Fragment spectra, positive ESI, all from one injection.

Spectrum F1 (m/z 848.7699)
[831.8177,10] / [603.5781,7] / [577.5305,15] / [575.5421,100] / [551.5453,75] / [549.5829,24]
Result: Ion formula C53H102NO6+; adduct and structure open. This scan alone may not settle the call. Retention 1669 s.

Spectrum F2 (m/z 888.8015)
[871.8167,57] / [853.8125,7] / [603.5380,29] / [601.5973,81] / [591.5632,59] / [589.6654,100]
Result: Fragment formulas: 603.5380 C39H71O4+, 589.6654 C42H85+. Best ion formula, uncertain: C56H106NO6+. Retention 1674 s.

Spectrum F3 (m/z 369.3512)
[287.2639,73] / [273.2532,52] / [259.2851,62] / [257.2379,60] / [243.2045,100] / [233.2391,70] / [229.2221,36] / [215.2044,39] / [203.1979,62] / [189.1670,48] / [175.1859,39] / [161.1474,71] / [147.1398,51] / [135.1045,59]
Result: Best ion formula, uncertain: C27H45+. This scan alone may not settle the call. Some main peaks are unassigned, so the spectrum may be mixed. Retention 1676 s.

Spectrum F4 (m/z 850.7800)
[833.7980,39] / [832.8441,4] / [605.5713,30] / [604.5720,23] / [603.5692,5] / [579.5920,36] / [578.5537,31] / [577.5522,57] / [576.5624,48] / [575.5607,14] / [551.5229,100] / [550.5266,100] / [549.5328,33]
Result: Best ion formula, uncertain: C53H102NO6+. What was isolated is the M+2 isotope of that ion. Retention 1661 s.

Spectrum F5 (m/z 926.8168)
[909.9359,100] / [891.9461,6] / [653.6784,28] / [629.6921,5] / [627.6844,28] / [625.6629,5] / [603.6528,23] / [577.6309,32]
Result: Assigned ions: 625.6629 C45H85+, 577.6309 C40H81O+. Best ion formula, uncertain: C59H108NO6+. Retention 1679 s.

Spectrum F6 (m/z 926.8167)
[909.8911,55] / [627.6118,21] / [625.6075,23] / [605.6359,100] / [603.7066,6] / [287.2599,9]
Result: Best ion formula, uncertain: C59H108NO6+. Retention 1688 s.

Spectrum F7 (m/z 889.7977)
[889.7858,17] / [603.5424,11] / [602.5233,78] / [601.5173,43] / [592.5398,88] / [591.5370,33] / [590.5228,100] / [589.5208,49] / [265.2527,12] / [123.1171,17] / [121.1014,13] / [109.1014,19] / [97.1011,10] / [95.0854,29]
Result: Best ion formula, uncertain: C55H105N2O6+. This ion alone may not settle the call. Retention 1672 s.

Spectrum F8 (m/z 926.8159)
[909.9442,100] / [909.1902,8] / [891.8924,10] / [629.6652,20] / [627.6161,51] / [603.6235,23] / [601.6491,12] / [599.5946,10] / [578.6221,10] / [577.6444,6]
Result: Best ion formula, uncertain: C59H108NO6+. Retention 1671 s.

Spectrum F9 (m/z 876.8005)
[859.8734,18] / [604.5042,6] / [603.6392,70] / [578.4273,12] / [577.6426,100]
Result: Ion formula C55H106NO6+; adduct and structure open. This scan alone may not settle the call. Some main peaks are unassigned, so the spectrum may be mixed. Retention 1686 s.

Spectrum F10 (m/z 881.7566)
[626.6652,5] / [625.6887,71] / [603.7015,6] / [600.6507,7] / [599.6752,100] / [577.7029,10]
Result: Ion formula C55H102NaO6+; adduct and structure open. This scan alone may not settle the call. Retention 1689 s.

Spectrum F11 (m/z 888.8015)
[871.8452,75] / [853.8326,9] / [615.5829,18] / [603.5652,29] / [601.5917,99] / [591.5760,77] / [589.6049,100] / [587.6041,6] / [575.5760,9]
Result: Ion formula C56H106NO6+; adduct and structure open. This scan alone may not settle the call. Retention 1681 s.

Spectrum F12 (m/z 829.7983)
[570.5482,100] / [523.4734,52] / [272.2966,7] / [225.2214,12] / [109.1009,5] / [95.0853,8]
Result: Fragments with one fitting formula: 109.1009 C8H13+, 95.0853 C7H11+. Retention 1668 s.

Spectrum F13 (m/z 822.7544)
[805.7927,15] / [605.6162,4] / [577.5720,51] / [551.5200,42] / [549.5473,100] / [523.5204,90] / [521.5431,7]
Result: Ion formula C51H100NO6+; adduct and structure open. This scan alone may not settle the call. Retention 1669 s.

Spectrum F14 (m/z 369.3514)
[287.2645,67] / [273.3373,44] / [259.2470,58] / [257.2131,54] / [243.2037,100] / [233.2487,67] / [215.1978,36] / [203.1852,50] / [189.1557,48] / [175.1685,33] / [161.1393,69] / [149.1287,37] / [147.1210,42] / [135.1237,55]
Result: Best ion formula, uncertain: C27H45+. This scan alone may not settle the call. Some main peaks are unassigned, so the spectrum may be mixed. Retention 1684 s.

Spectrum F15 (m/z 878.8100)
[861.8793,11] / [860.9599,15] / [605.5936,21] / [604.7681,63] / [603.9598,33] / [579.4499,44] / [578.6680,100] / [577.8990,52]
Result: Best ion formula, uncertain: C55H106NO6+. What was isolated is the M+2 isotope of that ion. Retention 1688 s.

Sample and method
Mass spectrometer: LTQ Velos ETD
Method: LC-MS/MS lipidomics positive mode
Run type: pooled QC
Data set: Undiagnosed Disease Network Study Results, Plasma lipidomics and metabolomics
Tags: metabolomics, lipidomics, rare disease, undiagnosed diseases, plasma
